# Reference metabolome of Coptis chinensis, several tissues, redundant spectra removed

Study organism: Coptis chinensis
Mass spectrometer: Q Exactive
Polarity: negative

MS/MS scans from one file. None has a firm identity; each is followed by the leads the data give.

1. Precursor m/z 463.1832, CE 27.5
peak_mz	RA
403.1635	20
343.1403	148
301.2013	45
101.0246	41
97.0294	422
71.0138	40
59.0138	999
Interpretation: Ion formula probably C20H31O12-. Estimated probability 0.87.
Peaks:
- 59.0138 C2H3O2-
- 71.0138 C3H3O2-
- 97.0294 C5H5O2-
- 101.0246 C4H5O3-
- 301.2013 C16H29O5-
- 343.1403 C16H23O8-

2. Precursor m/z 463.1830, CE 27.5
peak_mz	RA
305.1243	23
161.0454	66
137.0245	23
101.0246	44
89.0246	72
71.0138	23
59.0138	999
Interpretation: Ion formula probably C20H31O12-. Estimated probability 0.87.
Peaks:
- 59.0138 C2H3O2-
- 89.0246 C3H5O3-
- 101.0246 C4H5O3-
- 161.0454 C6H9O5-

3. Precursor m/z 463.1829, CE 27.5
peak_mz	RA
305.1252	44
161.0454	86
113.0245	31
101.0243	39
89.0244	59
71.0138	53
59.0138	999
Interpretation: Ion formula probably C20H31O12-. Estimated probability 0.87.
Peaks:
- 59.0138 C2H3O2-
- 71.0138 C3H3O2-
- 89.0244 C3H5O3-
- 161.0454 C6H9O5-
- 305.1252 C13H21O8-

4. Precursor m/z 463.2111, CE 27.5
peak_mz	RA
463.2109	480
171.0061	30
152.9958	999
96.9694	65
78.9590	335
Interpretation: Ion C21H36O9P-, likely [M-H]- of C21H37O9P; structure open. Class: Glycerophospholipids. Estimated probability 0.88.
Peaks:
- 78.9590 O3P-
- 96.9694 H2O4P-
- 152.9958 C3H6O5P-
- 463.2109 C21H36O9P- (precursor)

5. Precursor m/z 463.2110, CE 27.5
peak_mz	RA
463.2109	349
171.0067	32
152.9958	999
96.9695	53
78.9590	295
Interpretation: Ion C21H36O9P-, likely [M-H]- of C21H37O9P; structure open. Class: Glycerophospholipids. Estimated probability 0.88.
Peaks:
- 78.9590 O3P-
- 96.9695 H2O4P-
- 152.9958 C3H6O5P-
- 463.2109 C21H36O9P- (precursor)

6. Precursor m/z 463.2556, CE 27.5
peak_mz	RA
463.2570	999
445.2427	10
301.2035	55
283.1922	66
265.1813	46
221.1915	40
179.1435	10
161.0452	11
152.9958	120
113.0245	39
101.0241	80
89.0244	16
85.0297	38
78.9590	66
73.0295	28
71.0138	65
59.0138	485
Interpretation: Ion formula probably C22H39O10-. Estimated probability 0.57.
Peaks:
- 59.0138 C2H3O2-
- 71.0138 C3H3O2-
- 73.0295 C3H5O2-
- 85.0297 C4H5O2-
- 101.0241 C4H5O3-
- 113.0245 C5H5O3-
- 221.1915 C15H25O-
- 265.1813 C16H25O3-
- 283.1922 C16H27O4-
- 301.2035 C16H29O5-
- 463.2570 C22H39O10- (precursor)

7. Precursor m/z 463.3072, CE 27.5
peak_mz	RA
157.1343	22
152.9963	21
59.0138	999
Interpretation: Ion formula probably C27H43O6-. Estimated probability 0.73.
Possible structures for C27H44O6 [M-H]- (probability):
- COC(=O)CCC(C)C1CCC2C3C(OC(C)=O)CC4CC(O)CCC4(C)C3CC(O)C12C: 0.11
- something else: 0.89
Peaks:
- 59.0138 C2H3O2-

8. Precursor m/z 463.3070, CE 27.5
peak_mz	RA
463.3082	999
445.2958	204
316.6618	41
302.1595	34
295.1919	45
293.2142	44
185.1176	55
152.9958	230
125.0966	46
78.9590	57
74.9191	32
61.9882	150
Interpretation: The ion is C27H43O6-.

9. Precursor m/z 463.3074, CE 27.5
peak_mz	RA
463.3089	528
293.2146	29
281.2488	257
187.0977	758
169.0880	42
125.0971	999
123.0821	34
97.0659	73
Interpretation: Small ions: 125.0971 C8H13O-, 97.0659 C6H9O-.

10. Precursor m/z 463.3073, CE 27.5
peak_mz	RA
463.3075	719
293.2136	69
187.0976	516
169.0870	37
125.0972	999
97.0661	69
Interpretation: Tentative formulas, best first: C27H43O6- 0.77. If right, neutral C27H44O6, [M-H]-. If C27H43O6-: fragments: 293.2136 C18H29O3-, 187.0976 C9H15O4-, 125.0972 C8H13O-, 97.0661 C6H9O-.

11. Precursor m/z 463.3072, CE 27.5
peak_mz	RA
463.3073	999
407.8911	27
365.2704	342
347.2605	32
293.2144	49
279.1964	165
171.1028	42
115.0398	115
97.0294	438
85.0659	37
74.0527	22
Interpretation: Ion formula probably C27H43O6-. Estimated probability 0.73.
Peaks:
- 85.0659 C5H9O-
- 97.0294 C5H5O2-
- 115.0398 C5H7O3-
- 171.1028 C9H15O3-
- 279.1964 C17H27O3-
- 347.2605 C22H35O3-
- 365.2704 C22H37O4- loss of C5H6O2
- 463.3073 C27H43O6- (precursor)

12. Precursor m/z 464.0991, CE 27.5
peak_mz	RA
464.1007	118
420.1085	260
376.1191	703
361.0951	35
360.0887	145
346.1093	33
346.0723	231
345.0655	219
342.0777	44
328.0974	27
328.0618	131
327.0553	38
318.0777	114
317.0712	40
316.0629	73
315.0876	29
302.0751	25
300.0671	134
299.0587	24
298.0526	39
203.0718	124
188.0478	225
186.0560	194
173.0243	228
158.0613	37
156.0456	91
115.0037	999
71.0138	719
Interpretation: Mass differences fit CO2 to 420.1085. Tentative formulas, best first: C24H18NO9- 0.83. If right, neutral C24H19NO9, [M-H]-. If C24H18NO9-: fragments: 420.1085 C23H18NO7-, 376.1191 C22H18NO5-, 360.0887 C21H14NO5-, 346.0723 C20H12NO5-, 342.0777 C21H12NO4-, 318.0777 C19H12NO4-, 316.0629 C19H10NO4-, 300.0671 C19H10NO3-, 203.0718 C12H11O3-, 186.0560 C11H8NO2-, 156.0456 C10H6NO-, 115.0037 C4H3O4-, 71.0138 C3H3O2-.

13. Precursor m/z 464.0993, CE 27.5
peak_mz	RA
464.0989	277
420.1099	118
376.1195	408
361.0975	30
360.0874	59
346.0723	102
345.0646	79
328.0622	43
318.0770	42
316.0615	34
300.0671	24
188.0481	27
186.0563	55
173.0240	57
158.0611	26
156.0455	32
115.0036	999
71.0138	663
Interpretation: Mass differences fit CO2 to 420.1099. Tentative formulas, best first: C24H18NO9- 0.83. If right, neutral C24H19NO9, [M-H]-. If C24H18NO9-: fragments: 420.1099 C23H18NO7-, 376.1195 C22H18NO5-, 360.0874 C21H14NO5-, 346.0723 C20H12NO5-, 318.0770 C19H12NO4-, 186.0563 C11H8NO2-, 115.0036 C4H3O4-, 71.0138 C3H3O2-.

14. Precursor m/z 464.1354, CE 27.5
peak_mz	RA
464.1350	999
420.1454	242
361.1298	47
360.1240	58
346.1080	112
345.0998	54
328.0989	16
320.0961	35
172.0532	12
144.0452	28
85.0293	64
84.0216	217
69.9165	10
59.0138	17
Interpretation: Ion formula probably C25H22NO8-. Estimated probability 0.52.
Peaks:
- 59.0138 C2H3O2-
- 85.0293 C4H5O2-
- 144.0452 C9H6NO-
- 328.0989 C21H14NO3-
- 345.0998 C21H15NO4-•
- 346.1080 C21H16NO4-
- 360.1240 C22H18NO4-
- 420.1454 C24H22NO6- loss of CO2
- 464.1350 C25H22NO8- (precursor)

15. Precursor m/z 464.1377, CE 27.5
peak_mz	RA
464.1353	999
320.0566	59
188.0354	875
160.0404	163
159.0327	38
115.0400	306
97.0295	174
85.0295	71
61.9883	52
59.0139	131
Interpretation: Small ions: 115.0400 C5H7O3-, 97.0295 C5H5O2-, 85.0295 C4H5O2-, 59.0139 C2H3O2-. Tentative formulas, best first: C22H26NO8S- 0.33.

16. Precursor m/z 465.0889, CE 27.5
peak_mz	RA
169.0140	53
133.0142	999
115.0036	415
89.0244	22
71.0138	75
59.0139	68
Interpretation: Ion C17H21O15-, likely [M-H]- of C17H22O15; structure open. Estimated probability 0.75.
Peaks:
- 59.0139 C2H3O2-
- 71.0138 C3H3O2-
- 115.0036 C4H3O4-
- 133.0142 C4H5O5-
- 169.0140 C7H5O5-
